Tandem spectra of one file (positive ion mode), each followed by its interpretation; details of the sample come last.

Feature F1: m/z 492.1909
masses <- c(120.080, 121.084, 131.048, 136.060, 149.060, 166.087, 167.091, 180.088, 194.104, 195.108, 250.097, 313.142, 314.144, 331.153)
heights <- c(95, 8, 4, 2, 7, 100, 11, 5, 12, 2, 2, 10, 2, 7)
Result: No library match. No formula scored well. By mass alone: 166.087 C9H12NO2+, 120.080 C8H10N+. Retention 0.5 min.

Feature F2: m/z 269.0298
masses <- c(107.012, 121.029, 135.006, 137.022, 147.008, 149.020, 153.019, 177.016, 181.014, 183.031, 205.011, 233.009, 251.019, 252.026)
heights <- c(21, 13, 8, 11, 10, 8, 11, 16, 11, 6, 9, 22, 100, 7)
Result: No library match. No formula scored well. Neutral losses: H2O to 251.019, 2 H2O to 233.009. Retention 1.2 min.

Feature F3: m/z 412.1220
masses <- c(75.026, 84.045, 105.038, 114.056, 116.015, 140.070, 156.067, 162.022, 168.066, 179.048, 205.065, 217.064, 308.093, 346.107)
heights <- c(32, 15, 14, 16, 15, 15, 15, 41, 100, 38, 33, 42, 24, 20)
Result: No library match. No formula scored well. By mass alone: 168.066 C8H10NO3+, 84.045 C4H6NO+. Retention 0.8 min.

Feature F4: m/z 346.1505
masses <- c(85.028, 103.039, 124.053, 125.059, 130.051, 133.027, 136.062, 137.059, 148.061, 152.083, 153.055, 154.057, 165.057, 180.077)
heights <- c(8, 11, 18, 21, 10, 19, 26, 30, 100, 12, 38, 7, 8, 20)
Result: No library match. No formula scored well. By mass alone: 153.055 C8H9O3+, 103.039 C4H7O3+, 85.028 C4H5O2+. Retention 0.4 min.

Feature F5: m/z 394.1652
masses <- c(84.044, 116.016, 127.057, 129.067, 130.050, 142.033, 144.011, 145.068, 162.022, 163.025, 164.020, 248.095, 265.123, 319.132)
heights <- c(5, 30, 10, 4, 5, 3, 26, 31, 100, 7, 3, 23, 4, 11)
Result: [M+H]+ of C15H27N3O7S; a weak lead is CCCC(O)CSCC(NC(=O)CCC(N)C(=O)O)C(=O)NCC(=O)O or something close to it. Class: Carboxylic acids and derivatives. Confidence 0.52. Retention 1.0 min.
Chance of each structure for C15H27N3O7S [M+H]+: NC(CCC(=O)NC(CSCCCCCO)C(=O)NCC(=O)O)C(=O)O, p=0.09; CC(C)(CCO)SCC(NC(=O)CCC(N)C(=O)O)C(=O)NCC(=O)O, p=0.09; CCCC(O)CSCC(NC(=O)CCC(N)C(=O)O)C(=O)NCC(=O)O, p=0.05; other, p=0.77
Fragment ions: m/z 319.132 C13H23N2O5S+ loss of C2H5NO2; m/z 248.095 C10H18NO4S+; m/z 162.022 C5H8NO3S+; m/z 145.068 C7H13OS+; m/z 144.011 C5H6NO2S+; m/z 130.050 C5H8NO3+; m/z 127.057 C7H11S+; m/z 116.016 C4H6NOS+; m/z 84.044 C4H6NO+

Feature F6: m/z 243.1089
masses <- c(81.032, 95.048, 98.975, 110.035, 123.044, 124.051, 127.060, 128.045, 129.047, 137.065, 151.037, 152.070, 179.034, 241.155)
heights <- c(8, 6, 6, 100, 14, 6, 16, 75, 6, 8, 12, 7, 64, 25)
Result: Tentative composition C9H15N4O4+. Confidence 0.88. Retention 0.5 min.
Fragment ions: m/z 152.070 C8H10NO2+ loss of CH5N3O2; m/z 128.045 C4H6N3O2+; m/z 123.044 C7H7O2+; m/z 110.035 C4H4N3O+

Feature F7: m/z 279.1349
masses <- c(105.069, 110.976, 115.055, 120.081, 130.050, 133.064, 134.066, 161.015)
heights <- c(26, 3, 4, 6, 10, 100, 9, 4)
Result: Tentative composition C14H19N2O4+. Confidence 0.79. Retention 1.3 min.
Chance of each structure for C14H18N2O4 [M+H]+: NC(=O)CCC(NCC=Cc1ccc(O)cc1)C(=O)O (in silico), p=0.10; other, p=0.90
Fragment ions: m/z 133.064 C9H9O+; m/z 130.050 C5H8NO3+; m/z 120.081 C8H10N+; m/z 105.069 C8H9+

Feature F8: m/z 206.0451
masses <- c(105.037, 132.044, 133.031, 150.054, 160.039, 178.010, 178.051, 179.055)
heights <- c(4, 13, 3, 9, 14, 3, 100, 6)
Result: [M+H]+ of C10H7NO4; best candidate, uncertain: xanthurenic acid, O=C(O)c1cc(O)c2cccc(O)c2n1. Class: Quinolines and derivatives. Confidence 0.66. Retention 0.8 min.
Chance of each structure for C10H7NO4 [M+H]+: xanthurenic acid, O=C(O)c1cc(O)c2cccc(O)c2n1, p=0.66; 6-hydroxykynurenic acid, O=C(O)c1cc(=O)c2cc(O)ccc2[nH]1, p=0.04; other, p=0.30
Fragment ions: m/z 178.051 C9H8NO3+ loss of CO; m/z 160.039 C9H6NO2+ loss of CH2O2; m/z 150.054 C8H8NO2+ loss of C2O2; m/z 132.044 C8H6NO+ loss of C2H2O3

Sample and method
Source given for the study: food metagenome
Instrument: maXis
Method: dilution 1x
Material: Cantelope
Project: GFOP - subsets - Qemistree
MassIVE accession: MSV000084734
